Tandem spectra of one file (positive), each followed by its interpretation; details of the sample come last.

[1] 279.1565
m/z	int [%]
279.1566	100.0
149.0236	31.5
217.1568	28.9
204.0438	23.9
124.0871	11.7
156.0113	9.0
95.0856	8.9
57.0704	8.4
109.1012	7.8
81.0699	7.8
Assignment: Low-mass fragments fit 109.1012 C8H13+, 95.0856 C7H11+, 81.0699 C6H9+, 57.0704 C4H9+. No formula scored well. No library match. Observed at 3.5 min.

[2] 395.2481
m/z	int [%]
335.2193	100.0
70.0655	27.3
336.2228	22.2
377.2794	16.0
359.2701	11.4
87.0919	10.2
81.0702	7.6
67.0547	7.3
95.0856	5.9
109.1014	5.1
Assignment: Precursor loses HCl to 359.2701. Low-mass fragments fit 109.1014 C8H13+, 95.0856 C7H11+, 87.0919 C4H11N2+, 81.0702 C6H9+, 70.0655 C4H8N+, 67.0547 C5H7+. Possible markers: 70.0655 (proline immonium). No formula scored well. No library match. Observed at 3.9 min.

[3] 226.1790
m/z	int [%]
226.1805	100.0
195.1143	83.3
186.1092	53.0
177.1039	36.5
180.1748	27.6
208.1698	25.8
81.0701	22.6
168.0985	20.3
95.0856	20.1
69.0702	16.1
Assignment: Ion formula probably C13H24NO2+. Observed at 3.8 min.

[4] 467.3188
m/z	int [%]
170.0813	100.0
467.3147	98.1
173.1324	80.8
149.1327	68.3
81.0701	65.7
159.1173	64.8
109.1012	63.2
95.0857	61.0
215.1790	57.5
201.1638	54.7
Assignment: Composition C30H43O4+; not identified further. (p = 0.99). Observed at 4.0 min.
Peaks:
- 467.3147 = precursor
- 215.1790 = C16H23+
- 201.1638 = C15H21+
- 173.1324 = C13H17+
- 159.1173 = C12H15+
- 149.1327 = C11H17+
- 109.1012 = C8H13+
- 95.0857 = C7H11+
- 81.0701 = C6H9+

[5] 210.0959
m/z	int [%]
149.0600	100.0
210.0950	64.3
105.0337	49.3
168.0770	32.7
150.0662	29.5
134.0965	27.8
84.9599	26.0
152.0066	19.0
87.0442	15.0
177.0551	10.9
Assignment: Low-mass fragments fit 134.0965 C9H12N+, 87.0442 C4H7O2+. No formula scored well. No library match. Observed at 3.8 min.

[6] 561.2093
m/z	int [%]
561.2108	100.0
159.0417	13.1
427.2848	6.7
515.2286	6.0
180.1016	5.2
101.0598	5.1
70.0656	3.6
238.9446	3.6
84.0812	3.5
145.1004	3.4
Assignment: Low-mass fragments fit 145.1004 C11H13+, 84.0812 C5H10N+, 70.0656 C4H8N+. Possible markers: 84.0812 (lysine or pipecolate immonium), 70.0656 (proline immonium). No formula scored well. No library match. Observed at 4.0 min.

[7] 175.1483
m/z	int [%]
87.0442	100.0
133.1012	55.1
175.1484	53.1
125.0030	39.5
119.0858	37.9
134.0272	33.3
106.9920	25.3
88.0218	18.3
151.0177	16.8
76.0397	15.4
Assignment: Precursor loses C3H6 to 133.1012, C4H8 to 119.0858. Low-mass fragments fit 133.1012 C10H13+, 119.0858 C9H11+. No formula scored well. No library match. Observed at 3.4 min.

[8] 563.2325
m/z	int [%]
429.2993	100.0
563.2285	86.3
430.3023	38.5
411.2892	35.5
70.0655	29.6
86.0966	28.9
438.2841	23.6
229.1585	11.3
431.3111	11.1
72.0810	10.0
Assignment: Low-mass fragments fit 86.0966 C5H12N+, 72.0810 C4H10N+, 70.0655 C4H8N+. Possible markers: 86.0966 (leucine or isoleucine immonium), 70.0655 (proline immonium). No formula scored well. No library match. Observed at 3.7 min.

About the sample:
Source: Mus musculus
Mass spectrometer: QExactive
Time: 1 week
Material: feces
Strain: DBA/2J
Study: Mouse Paroxetine administration
Keywords: fecal metabolome, paroxetine, mouse
